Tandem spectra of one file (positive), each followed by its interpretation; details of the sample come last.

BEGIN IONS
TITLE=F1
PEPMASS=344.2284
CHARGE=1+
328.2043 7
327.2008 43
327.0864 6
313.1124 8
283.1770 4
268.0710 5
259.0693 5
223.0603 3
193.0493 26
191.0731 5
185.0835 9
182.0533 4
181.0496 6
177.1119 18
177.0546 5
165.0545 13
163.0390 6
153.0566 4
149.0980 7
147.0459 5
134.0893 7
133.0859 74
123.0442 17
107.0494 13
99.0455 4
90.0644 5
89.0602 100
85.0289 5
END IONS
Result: Fragments: 327.2008 C14H31O8+, 177.1119 C8H17O4+, 133.0859 C6H13O3+, 123.0442 C7H7O2+, 107.0494 C7H7O+, 89.0602 C4H9O2+. Likely heptaethylene glycol, OCCOCCOCCOCCOCCOCCOCCO (C14H30O8, [M+NH4]+). Eluted at 1.8 min.
Ranked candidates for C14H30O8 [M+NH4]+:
- heptaethylene glycol, OCCOCCOCCOCCOCCOCCOCCO: 79%
- other: 21%

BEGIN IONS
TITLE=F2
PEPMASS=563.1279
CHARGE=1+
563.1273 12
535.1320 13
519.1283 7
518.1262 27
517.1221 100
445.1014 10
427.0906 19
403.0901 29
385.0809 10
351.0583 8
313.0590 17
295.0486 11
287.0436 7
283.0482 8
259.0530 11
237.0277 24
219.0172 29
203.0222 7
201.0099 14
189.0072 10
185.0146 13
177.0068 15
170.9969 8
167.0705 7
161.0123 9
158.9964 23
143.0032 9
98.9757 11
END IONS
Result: Losses from the precursor: CO to 535.1320, CH2O2 to 517.1221. No confident formula. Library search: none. Eluted at 1.8 min.

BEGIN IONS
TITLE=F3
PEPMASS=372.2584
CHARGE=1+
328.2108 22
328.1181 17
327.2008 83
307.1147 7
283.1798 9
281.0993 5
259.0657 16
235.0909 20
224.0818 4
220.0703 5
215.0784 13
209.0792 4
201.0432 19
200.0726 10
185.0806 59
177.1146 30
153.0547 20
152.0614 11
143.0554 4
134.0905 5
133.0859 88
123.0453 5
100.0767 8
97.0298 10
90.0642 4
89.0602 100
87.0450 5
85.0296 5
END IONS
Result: Losses from the precursor: C2H7N to 327.2008. Fragments: 327.2008 C14H31O8+, 133.0859 C6H13O3+, 89.0602 C4H9O2+. Tentative composition C16H38NO8+. Eluted at 1.9 min.

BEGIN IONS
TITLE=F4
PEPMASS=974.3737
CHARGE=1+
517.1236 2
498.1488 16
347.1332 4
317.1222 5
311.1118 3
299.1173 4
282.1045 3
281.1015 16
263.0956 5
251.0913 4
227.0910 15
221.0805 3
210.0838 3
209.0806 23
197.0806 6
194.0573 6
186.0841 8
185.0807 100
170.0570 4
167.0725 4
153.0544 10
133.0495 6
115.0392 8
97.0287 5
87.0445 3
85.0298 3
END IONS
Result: Assigned ions: 209.0806 C11H13O4+, 185.0807 C9H13O4+. Tentative composition C40H64NO26+. Eluted at 1.9 min.

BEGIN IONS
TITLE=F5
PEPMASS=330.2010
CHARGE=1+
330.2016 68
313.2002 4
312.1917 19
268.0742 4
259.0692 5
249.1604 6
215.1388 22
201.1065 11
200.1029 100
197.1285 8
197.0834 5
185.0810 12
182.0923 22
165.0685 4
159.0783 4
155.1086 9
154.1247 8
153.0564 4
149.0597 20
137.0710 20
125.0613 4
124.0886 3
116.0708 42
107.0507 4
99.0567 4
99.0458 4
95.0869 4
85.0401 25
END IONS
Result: Losses from the precursor: H2O to 312.1917. Formula candidates: C15H28N3O5+ 0.64. If right, neutral C15H27N3O5, [M+H]+. Assuming C15H28N3O5+: fragments: 215.1388 C10H19N2O3+, 200.1029 C8H14N3O3+, 182.0923 C8H12N3O2+, 137.0710 C7H9N2O+, 116.0708 C5H10NO2+, 85.0401 C3H5N2O+. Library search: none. Eluted at 1.9 min.

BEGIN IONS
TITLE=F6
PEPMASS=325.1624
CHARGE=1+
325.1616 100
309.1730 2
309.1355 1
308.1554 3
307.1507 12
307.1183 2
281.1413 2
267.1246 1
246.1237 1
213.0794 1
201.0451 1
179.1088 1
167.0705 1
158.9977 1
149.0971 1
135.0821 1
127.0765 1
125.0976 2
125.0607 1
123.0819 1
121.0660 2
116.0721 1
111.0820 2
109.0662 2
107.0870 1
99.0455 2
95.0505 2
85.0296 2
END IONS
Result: Tentative composition C15H26NaO6+. A better scan would help confirm this. Eluted at 2.0 min.

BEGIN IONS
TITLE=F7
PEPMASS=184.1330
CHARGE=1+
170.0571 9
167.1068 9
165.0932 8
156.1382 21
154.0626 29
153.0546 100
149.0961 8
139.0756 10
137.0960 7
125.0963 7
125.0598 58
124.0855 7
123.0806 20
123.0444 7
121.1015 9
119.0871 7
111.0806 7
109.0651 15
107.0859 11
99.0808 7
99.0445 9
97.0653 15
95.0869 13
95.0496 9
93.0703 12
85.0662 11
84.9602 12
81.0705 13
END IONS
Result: Losses from the precursor: CO to 156.1382, C2H7N to 139.0756, C3H9N to 125.0598, C3H9NO2 to 93.0703. Fragments: 156.1382 C9H18NO+, 125.0598 C7H9O2+. Composition C10H18NO2+; not identified further. Eluted at 2.0 min.

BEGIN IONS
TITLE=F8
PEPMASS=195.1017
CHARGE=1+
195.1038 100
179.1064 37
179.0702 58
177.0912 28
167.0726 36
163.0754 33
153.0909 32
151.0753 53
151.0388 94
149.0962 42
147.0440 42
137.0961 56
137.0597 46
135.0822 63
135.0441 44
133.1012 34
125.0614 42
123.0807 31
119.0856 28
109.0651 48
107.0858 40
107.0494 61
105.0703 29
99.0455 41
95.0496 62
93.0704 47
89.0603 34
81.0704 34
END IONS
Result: Losses from the precursor: H2O to 177.0912, CH4O to 163.0754, C2H2O to 153.0909, CH2O2 to 149.0962. Small ions: 137.0961 C9H13O+, 107.0494 C7H7O+, 95.0496 C6H7O+. No confident formula. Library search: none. Eluted at 2.0 min.

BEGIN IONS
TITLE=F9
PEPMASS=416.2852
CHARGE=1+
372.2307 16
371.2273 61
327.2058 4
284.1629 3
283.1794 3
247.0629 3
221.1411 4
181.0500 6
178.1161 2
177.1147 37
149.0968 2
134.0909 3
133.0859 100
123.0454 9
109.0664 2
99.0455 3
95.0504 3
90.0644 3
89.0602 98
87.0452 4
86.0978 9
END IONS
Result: Losses from the precursor: C2H7N to 371.2273. Fragment formulas: 371.2273 C16H35O9+, 181.0500 C9H9O4+, 133.0859 C6H13O3+, 89.0602 C4H9O2+. Tentative composition C18H42NO9+. Eluted at 2.0 min.

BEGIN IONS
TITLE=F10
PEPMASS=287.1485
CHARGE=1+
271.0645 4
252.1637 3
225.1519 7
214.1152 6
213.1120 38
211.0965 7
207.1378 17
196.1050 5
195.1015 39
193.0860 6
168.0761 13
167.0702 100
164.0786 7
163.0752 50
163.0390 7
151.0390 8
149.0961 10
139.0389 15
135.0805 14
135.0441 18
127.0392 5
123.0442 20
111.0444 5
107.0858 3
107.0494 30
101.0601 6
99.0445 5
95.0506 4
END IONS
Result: Fragments: 213.1120 C11H17O4+, 195.1015 C11H15O3+, 167.0702 C9H11O3+. C14H23O6+; most likely C14H22O6 as [M+H]+. No structure assigned. Eluted at 2.0 min.
Ranked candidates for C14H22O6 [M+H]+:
- COc1cc(CCCO)cc(OC)c1OC(CO)CO: 14%
- other: 86%

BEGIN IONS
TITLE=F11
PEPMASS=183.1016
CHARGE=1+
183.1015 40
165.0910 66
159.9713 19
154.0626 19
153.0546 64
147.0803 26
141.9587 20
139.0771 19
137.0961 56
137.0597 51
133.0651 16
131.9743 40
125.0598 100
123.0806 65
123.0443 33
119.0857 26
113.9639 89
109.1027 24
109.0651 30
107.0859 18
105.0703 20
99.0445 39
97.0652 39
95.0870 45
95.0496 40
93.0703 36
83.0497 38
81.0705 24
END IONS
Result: Losses from the precursor: H2O to 165.0910, CH2O2 to 137.0961, C2H6O to 137.0597, CH2O2 + H2O to 119.0857. Fragment formulas: 165.0910 C10H13O2+, 125.0598 C7H9O2+. C10H15O3+; most likely C10H14O3 as [M+H]+. No structure assigned. Eluted at 2.1 min.

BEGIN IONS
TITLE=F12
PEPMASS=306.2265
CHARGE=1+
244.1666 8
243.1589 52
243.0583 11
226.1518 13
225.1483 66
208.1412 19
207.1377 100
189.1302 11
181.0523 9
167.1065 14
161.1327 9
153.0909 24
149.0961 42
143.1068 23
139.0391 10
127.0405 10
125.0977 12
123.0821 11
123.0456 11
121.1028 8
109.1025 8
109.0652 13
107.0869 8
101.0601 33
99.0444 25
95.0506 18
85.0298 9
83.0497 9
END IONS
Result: C15H32NO5+; most likely C15H28O5 as [M+NH4]+. No structure assigned. A better scan would help confirm this. Eluted at 2.1 min.

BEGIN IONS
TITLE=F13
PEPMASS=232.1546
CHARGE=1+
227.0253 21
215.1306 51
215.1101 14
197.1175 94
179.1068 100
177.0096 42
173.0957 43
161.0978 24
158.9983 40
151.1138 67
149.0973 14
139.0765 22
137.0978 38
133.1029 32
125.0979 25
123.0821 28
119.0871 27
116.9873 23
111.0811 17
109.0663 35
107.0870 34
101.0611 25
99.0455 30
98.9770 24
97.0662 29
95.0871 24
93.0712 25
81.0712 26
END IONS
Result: Losses from the precursor: H2O + NH3 to 197.1175. Composition C11H22NO4+; not identified further. A better scan would help confirm this. Eluted at 2.1 min.

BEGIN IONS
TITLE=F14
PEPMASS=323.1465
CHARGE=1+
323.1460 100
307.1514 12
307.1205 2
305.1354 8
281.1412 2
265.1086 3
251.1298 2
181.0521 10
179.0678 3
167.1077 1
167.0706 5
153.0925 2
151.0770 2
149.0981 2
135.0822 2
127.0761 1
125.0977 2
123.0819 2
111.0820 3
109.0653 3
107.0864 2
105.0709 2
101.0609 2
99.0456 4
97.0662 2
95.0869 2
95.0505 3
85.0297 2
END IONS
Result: Losses from the precursor: H2O to 305.1354. Tentative composition C15H24NaO6+. A better scan would help confirm this. Eluted at 2.1 min.

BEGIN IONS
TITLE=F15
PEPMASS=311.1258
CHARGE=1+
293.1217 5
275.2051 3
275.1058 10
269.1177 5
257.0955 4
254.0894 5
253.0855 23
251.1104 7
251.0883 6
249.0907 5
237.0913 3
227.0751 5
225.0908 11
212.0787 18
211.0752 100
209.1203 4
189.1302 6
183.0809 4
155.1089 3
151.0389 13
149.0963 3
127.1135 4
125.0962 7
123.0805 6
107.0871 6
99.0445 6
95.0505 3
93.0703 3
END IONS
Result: Small ions: 99.0445 C5H7O2+. No confident formula. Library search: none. Eluted at 2.2 min.

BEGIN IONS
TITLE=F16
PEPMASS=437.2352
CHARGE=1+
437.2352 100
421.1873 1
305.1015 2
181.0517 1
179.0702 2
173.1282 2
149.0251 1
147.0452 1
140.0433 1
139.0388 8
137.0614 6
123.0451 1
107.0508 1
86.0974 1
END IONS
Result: Tentative composition C18H38NaO10+. Another ion of the same compound would help confirm this. Eluted at 2.2 min.

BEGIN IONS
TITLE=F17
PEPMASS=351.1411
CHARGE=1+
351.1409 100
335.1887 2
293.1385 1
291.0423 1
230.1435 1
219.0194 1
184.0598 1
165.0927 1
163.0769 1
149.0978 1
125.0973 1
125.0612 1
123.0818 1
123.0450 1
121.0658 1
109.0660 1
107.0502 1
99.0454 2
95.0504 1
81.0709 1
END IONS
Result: Tentative composition C16H24NaO7+. A better scan would help confirm this. Eluted at 2.2 min.

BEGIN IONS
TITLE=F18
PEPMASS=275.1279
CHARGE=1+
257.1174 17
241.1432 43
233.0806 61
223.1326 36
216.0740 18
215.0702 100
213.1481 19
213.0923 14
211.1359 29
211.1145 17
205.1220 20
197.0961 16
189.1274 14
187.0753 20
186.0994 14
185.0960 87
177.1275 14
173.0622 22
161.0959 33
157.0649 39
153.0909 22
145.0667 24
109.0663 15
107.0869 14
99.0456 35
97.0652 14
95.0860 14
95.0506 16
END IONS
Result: Losses from the precursor: H2O to 257.1174, C3H6 to 233.0806, C3H2O3 to 189.1274. C16H19O4+; most likely C16H18O4 as [M+H]+. No structure assigned. Eluted at 2.2 min.

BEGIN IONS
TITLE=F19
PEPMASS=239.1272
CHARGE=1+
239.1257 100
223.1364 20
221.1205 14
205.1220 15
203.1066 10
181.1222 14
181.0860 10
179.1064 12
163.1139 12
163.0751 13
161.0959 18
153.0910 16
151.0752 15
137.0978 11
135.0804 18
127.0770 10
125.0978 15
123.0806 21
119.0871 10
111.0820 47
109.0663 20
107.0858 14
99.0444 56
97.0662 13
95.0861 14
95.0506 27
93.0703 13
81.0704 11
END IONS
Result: Losses from the precursor: 2 H2O to 203.1066, C2H4O2 to 179.1064, C5H8O4 to 107.0858, C6H10O4 to 93.0703. Small ions: 107.0858 C8H11+, 99.0444 C5H7O2+, 95.0861 C7H11+. No confident formula. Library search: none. Eluted at 2.2 min.

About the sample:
Species: Homo sapiens
Acquired on: Q Exactive
Preparation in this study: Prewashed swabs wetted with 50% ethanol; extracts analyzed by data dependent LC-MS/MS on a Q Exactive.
Material: skin and surface swab
Extract: 50% ethanol swab
Data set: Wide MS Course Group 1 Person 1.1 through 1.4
